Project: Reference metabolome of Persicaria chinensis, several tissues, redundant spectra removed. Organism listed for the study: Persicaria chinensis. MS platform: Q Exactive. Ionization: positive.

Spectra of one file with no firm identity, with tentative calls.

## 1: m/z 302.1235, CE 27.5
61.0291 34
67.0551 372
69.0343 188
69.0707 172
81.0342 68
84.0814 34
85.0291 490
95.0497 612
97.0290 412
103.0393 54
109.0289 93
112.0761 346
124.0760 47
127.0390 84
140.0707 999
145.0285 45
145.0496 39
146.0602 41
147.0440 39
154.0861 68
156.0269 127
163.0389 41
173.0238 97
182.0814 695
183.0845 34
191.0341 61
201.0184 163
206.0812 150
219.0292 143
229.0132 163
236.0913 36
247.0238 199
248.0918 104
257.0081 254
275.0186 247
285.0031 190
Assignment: Likely formula C13H19NO7 ([M+H]+, ion C13H20NO7+). Estimated probability 0.83.
Possible structures for C13H19NO7 [M+H]+ (probability): CCC1=C(C)C(=O)N(C2OC(CO)C(O)C(O)C2O)C1=O 0.39 | not listed 0.61
Peaks: 248.0918 = C13H14NO4+ (3 H2O lost) | 206.0812 = C11H12NO3+ (C2H8O4 lost) | 191.0341 = C10H7O4+ | 182.0814 = C9H12NO3+ | 163.0389 = C9H7O3+ | 154.0861 = C8H12NO2+ | 146.0602 = C9H8NO+ | 145.0285 = C9H5O2+ | 140.0707 = C7H10NO2+ | 127.0390 = C6H7O3+ | 124.0760 = C7H10NO+ | 112.0761 = C6H10NO+ | 109.0289 = C6H5O2+ | 103.0393 = C4H7O3+ | 97.0290 = C5H5O2+ | 95.0497 = C6H7O+ | 85.0291 = C4H5O2+ | 81.0342 = C5H5O+ | 69.0707 = C5H9+ | 69.0343 = C4H5O+ | 67.0551 = C5H7+

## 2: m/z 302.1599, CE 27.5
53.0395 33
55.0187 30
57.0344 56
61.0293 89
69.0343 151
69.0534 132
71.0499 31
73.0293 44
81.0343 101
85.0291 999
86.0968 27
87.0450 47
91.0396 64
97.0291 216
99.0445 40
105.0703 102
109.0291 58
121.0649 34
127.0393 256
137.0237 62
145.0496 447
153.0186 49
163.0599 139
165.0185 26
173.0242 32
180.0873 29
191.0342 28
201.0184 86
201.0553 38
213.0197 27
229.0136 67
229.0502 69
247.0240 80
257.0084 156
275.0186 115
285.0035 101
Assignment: Likely Phenylethyl 2-Glucoside, OCC1OC(OCCc2ccccc2)C(O)C(O)C1O or a close isomer (C14H20O6, [M+NH4]+). Estimated probability 0.88.
Possible structures for C14H20O6 [M+NH4]+ (probability): Phenylethyl 2-Glucoside, OCC1OC(OCCc2ccccc2)C(O)C(O)C1O 0.88 | not listed 0.12
Peaks: 163.0599 = C6H11O5+ | 153.0186 = C7H5O4+ | 145.0496 = C6H9O4+ | 137.0237 = C7H5O3+ | 127.0393 = C6H7O3+ | 109.0291 = C6H5O2+ | 105.0703 = C8H9+ | 99.0445 = C5H7O2+ | 97.0291 = C5H5O2+ | 91.0396 = C3H7O3+ | 87.0450 = C4H7O2+ | 85.0291 = C4H5O2+ | 81.0343 = C5H5O+ | 73.0293 = C3H5O2+ | 69.0343 = C4H5O+ | 61.0293 = C2H5O2+ | 57.0344 = C3H5O+

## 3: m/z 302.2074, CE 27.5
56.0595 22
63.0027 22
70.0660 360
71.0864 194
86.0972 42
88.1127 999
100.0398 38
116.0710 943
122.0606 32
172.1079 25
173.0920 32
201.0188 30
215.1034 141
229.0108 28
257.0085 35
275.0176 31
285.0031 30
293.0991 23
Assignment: Ion formula probably C14H28N3O4+. The call may need more than this one scan. Estimated probability 0.64.
Peaks: 215.1034 = C9H15N2O4+ (C5H13N lost) | 116.0710 = C5H10NO2+ | 88.1127 = C5H14N+ | 86.0972 = C5H12N+ | 71.0864 = C5H11+ | 70.0660 = C4H8N+

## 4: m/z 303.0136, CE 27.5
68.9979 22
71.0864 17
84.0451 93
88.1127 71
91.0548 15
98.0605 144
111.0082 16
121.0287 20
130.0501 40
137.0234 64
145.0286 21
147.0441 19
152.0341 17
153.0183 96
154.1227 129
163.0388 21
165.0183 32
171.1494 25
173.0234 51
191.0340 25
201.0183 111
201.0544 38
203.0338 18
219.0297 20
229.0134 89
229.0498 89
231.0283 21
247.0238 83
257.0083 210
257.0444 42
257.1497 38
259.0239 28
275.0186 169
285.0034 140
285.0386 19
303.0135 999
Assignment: Tentatively Ellagic acid, O=c1oc2c(O)c(O)cc3c(=O)oc4c(O)c(O)cc1c4c23 (C14H6O8, [M+H]+).

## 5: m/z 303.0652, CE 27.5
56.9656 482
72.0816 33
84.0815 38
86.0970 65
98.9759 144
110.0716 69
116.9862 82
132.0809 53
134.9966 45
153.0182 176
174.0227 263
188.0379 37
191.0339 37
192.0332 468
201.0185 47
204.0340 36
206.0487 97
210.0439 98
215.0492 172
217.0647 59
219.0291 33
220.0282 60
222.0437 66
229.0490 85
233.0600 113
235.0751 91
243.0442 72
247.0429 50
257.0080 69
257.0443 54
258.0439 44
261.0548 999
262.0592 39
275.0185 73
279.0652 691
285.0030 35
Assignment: Probably not a sample metabolite as such: calcium adduct ion, CaC13H15N2O4+. Estimated probability 0.72.

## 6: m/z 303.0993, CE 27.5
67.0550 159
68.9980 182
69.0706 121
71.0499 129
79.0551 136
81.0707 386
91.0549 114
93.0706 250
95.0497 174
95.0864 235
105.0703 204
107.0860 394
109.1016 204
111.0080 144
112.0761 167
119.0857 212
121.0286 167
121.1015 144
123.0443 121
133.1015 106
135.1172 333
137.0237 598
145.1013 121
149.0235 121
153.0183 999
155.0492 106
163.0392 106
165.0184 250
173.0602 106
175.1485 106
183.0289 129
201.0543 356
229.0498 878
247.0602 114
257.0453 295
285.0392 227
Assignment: Ion formula probably C15H20KO4+. Estimated probability 0.83.
Peaks: 175.1485 = C13H19+ | 173.0602 = C11H9O2+ | 165.0184 = C8H5O4+ | 163.0392 = C9H7O3+ | 155.0492 = C11H7O+ | 153.0183 = C7H5O4+ | 149.0235 = C8H5O3+ | 145.1013 = C11H13+ | 137.0237 = C7H5O3+ | 135.1172 = C10H15+ | 133.1015 = C10H13+ | 123.0443 = C7H7O2+ | 121.1015 = C9H13+ | 121.0286 = C7H5O2+ | 119.0857 = C9H11+ | 111.0080 = C5H3O3+ | 109.1016 = C8H13+ | 107.0860 = C8H11+ | 105.0703 = C8H9+ | 95.0864 = C7H11+ | 95.0497 = C6H7O+ | 93.0706 = C7H9+ | 91.0549 = C7H7+ | 81.0707 = C6H9+ | 79.0551 = C6H7+ | 71.0499 = C4H7O+ | 69.0706 = C5H9+ | 68.9980 = C3HO2+ | 67.0550 = C5H7+

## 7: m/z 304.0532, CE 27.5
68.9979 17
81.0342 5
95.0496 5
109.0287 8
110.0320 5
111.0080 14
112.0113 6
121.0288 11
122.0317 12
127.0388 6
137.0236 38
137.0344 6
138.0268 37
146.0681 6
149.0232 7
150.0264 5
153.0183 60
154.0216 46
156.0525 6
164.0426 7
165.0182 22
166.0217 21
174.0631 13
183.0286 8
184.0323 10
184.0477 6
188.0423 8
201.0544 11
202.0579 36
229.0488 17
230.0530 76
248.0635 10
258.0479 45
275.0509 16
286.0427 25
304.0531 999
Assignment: Neutral losses: H2O to 286.0427, CH2O2 to 258.0479, C2H2O3 to 230.0530. Small ions: 149.0232 C8H5O3+, 137.0344 C6H5N2O2+, 127.0388 C6H7O3+, 111.0080 C5H3O3+, 109.0287 C6H5O2+, 95.0496 C6H7O+.

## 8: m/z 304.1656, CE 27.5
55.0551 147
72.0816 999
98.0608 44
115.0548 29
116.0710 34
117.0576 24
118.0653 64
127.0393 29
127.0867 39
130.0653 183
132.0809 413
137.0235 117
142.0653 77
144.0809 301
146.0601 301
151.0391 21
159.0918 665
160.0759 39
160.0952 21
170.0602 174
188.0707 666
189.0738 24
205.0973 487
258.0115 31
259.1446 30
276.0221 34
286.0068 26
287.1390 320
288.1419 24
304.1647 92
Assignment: Likely Val-trp, CC(C)C(N)C(=O)NC(Cc1c[nH]c2ccccc12)C(=O)O or a close isomer (C16H21N3O3, [M+H]+). Class: Carboxylic acids and derivatives. Estimated probability 0.73.
Possible structures for C16H21N3O3 [M+H]+ (probability): Val-trp, CC(C)C(N)C(=O)NC(Cc1c[nH]c2ccccc12)C(=O)O 0.73 | tryptophylvaline, CC(C)C(NC(=O)C(N)Cc1c[nH]c2ccccc12)C(=O)O 0.04 | 2-(2-aminopentanoylamino)-3-(1H-indol-3-yl)propanoic acid, CCCC(N)C(=O)NC(Cc1c[nH]c2ccccc12)C(=O)O 0.03 | not listed 0.20
Peaks: 304.1647 = precursor | 287.1390 = C16H19N2O3+ (NH3 lost) | 205.0973 = C11H13N2O2+ (C5H9NO lost) | 188.0707 = C11H10NO2+ | 170.0602 = C11H8NO+ | 159.0918 = C10H11N2+ | 146.0601 = C9H8NO+ | 144.0809 = C10H10N+ | 142.0653 = C10H8N+ | 137.0235 = C7H5O3+ | 132.0809 = C9H10N+ | 130.0653 = C9H8N+ | 118.0653 = C8H8N+ | 98.0608 = C5H8NO+ | 72.0816 = C4H10N+ | 55.0551 = C4H7+

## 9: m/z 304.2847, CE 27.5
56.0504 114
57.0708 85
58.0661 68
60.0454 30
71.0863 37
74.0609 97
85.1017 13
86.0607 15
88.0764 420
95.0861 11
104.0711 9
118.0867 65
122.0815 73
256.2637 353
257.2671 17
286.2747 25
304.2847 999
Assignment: [M+H]+ of C17H37NO3; a weak lead is N,N-bis(2-hydroxyethyl)tridecan-1-amine oxide, CCCCCCCCCCCCC[N+]([O-])(CCO)CCO or something close to it. Estimated probability 0.55.
Possible structures for C17H37NO3 [M+H]+ (probability): N,N-bis(2-hydroxyethyl)tridecan-1-amine oxide, CCCCCCCCCCCCC[N+]([O-])(CCO)CCO 0.55 | not listed 0.45
Peaks: 304.2847 = precursor | 286.2747 = C17H36NO2+ (H2O lost) | 256.2637 = C16H34NO+ (CH4O2 lost) | 122.0815 = C4H12NO3+ | 118.0867 = C5H12NO2+ | 88.0764 = C4H10NO+ | 74.0609 = C3H8NO+ | 71.0863 = C5H11+ | 60.0454 = C2H6NO+ | 58.0661 = C3H8N+ | 57.0708 = C4H9+ | 56.0504 = C3H6N+

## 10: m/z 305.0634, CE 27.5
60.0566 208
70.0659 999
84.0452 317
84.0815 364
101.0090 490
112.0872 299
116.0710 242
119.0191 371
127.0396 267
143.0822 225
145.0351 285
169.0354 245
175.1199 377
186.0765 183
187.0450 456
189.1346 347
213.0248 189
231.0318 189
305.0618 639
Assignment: Small ions: 143.0822 C6H11N2O2+, 127.0396 C6H7O3+, 116.0710 C5H10NO2+, 112.0872 C5H10N3+.

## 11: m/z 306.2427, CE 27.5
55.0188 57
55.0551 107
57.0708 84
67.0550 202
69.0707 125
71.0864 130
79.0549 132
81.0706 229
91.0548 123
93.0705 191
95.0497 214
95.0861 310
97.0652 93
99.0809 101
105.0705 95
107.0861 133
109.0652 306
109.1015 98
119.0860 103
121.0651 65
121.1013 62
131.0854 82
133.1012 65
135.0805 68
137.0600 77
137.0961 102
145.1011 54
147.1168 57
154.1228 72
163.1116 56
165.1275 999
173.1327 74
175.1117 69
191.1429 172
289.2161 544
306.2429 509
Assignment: Ion formula probably C19H32NO2+. Estimated probability 0.90.
Peaks: 306.2429 = precursor | 289.2161 = C19H29O2+ (NH3 lost) | 191.1429 = C13H19O+ | 175.1117 = C12H15O+ | 173.1327 = C13H17+ | 165.1275 = C11H17O+ | 163.1116 = C11H15O+ | 154.1228 = C9H16NO+ | 147.1168 = C11H15+ | 145.1011 = C11H13+ | 137.0961 = C9H13O+ | 137.0600 = C8H9O2+ | 135.0805 = C9H11O+ | 133.1012 = C10H13+ | 131.0854 = C10H11+ | 121.1013 = C9H13+ | 121.0651 = C8H9O+ | 119.0860 = C9H11+ | 109.1015 = C8H13+ | 109.0652 = C7H9O+ | 107.0861 = C8H11+ | 105.0705 = C8H9+ | 99.0809 = C6H11O+ | 97.0652 = C6H9O+ | 95.0861 = C7H11+ | 95.0497 = C6H7O+ | 93.0705 = C7H9+ | 91.0548 = C7H7+ | 81.0706 = C6H9+ | 79.0549 = C6H7+ | 71.0864 = C5H11+ | 69.0707 = C5H9+ | 67.0550 = C5H7+ | 57.0708 = C4H9+ | 55.0551 = C4H7+ | 55.0188 = C3H3O+

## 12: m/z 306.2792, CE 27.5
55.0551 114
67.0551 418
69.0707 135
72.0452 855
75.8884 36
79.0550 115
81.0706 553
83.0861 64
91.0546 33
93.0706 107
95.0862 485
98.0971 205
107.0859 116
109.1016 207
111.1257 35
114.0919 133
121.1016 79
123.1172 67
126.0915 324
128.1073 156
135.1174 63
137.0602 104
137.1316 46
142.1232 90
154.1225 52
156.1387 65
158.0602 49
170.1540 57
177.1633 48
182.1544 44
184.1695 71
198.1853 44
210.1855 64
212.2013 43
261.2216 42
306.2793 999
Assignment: Likely the lipid FA 18:3 amide of dimethylamine (C20H35NO, [M+H]+). Estimated probability 0.79.
Peaks: 306.2793 = precursor | 261.2216 = C18H29O+ (C2H7N lost) | 212.2013 = C13H26NO+ (C7H10 lost) | 210.1855 = C13H24NO+ (C7H12 lost) | 198.1853 = C12H24NO+ | 184.1695 = C11H22NO+ | 182.1544 = C11H20NO+ | 177.1633 = C13H21+ | 170.1540 = C10H20NO+ | 156.1387 = C9H18NO+ | 154.1225 = C9H16NO+ | 142.1232 = C8H16NO+ | 135.1174 = C10H15+ | 128.1073 = C7H14NO+ | 126.0915 = C7H12NO+ | 123.1172 = C9H15+ | 121.1016 = C9H13+ | 114.0919 = C6H12NO+ | 109.1016 = C8H13+ | 107.0859 = C8H11+ | 98.0971 = C6H12N+ | 95.0862 = C7H11+ | 93.0706 = C7H9+ | 83.0861 = C6H11+ | 81.0706 = C6H9+ | 79.0550 = C6H7+ | 72.0452 = C3H6NO+ | 69.0707 = C5H9+ | 67.0551 = C5H7+ | 55.0551 = C4H7+

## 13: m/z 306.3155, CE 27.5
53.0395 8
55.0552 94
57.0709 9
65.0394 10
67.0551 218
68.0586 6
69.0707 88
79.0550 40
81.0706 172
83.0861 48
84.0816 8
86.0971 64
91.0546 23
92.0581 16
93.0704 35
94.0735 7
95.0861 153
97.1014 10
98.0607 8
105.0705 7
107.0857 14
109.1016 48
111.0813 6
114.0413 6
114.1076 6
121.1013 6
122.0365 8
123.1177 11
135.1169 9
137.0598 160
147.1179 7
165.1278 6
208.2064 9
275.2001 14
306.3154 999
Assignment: Ion formula probably C21H40N+. Estimated probability 0.78.
Peaks: 306.3154 = precursor | 208.2064 = C14H26N+ (C7H14 lost) | 135.1169 = C10H15+ | 123.1177 = C9H15+ | 109.1016 = C8H13+ | 107.0857 = C8H11+ | 97.1014 = C7H13+ | 95.0861 = C7H11+ | 93.0704 = C7H9+ | 91.0546 = C7H7+ | 86.0971 = C5H12N+ | 83.0861 = C6H11+ | 81.0706 = C6H9+ | 79.0550 = C6H7+ | 69.0707 = C5H9+ | 67.0551 = C5H7+ | 65.0394 = C5H5+ | 57.0709 = C4H9+ | 55.0552 = C4H7+

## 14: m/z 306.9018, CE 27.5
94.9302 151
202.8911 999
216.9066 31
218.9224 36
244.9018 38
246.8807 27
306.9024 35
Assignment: Reads as inorganic or metal-containing ion. Estimated probability 0.80.

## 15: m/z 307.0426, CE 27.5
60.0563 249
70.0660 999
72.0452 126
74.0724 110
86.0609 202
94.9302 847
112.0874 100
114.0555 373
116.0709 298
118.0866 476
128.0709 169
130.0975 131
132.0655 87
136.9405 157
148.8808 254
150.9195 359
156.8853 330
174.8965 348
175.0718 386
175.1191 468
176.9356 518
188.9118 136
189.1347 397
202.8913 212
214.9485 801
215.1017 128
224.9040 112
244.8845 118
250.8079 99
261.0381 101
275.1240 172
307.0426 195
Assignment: Neutral losses: CH2O2 to 261.0381. Small ions: 132.0655 C5H10NO3+, 128.0709 C6H10NO2+, 116.0709 C5H10NO2+, 114.0555 C5H8NO2+, 112.0874 C5H10N3+.

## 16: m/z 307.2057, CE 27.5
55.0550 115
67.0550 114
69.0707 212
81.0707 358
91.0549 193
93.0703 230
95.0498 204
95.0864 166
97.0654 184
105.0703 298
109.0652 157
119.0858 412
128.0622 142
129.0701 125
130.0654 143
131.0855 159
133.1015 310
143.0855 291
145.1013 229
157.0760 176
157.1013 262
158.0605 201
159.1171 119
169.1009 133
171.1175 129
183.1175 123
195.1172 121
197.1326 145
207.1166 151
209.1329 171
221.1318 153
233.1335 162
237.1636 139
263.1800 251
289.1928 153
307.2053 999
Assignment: Ion formula probably C22H27O+. Estimated probability 0.81.
Peaks: 307.2053 = precursor | 263.1800 = C20H23+ (C2H4O lost) | 237.1636 = C18H21+ (C4H6O lost) | 233.1335 = C18H17+ (C4H10O lost) | 209.1329 = C16H17+ (C6H10O lost) | 207.1166 = C16H15+ | 197.1326 = C15H17+ | 195.1172 = C15H15+ | 183.1175 = C14H15+ | 171.1175 = C13H15+ | 169.1009 = C13H13+ | 159.1171 = C12H15+ | 157.1013 = C12H13+ | 145.1013 = C11H13+ | 143.0855 = C11H11+ | 133.1015 = C10H13+ | 131.0855 = C10H11+ | 129.0701 = C10H9+ | 128.0622 = C10H8+• | 119.0858 = C9H11+ | 109.0652 = C7H9O+ | 105.0703 = C8H9+ | 97.0654 = C6H9O+ | 95.0864 = C7H11+ | 95.0498 = C6H7O+ | 93.0703 = C7H9+ | 91.0549 = C7H7+ | 81.0707 = C6H9+ | 69.0707 = C5H9+ | 67.0550 = C5H7+ | 55.0550 = C4H7+
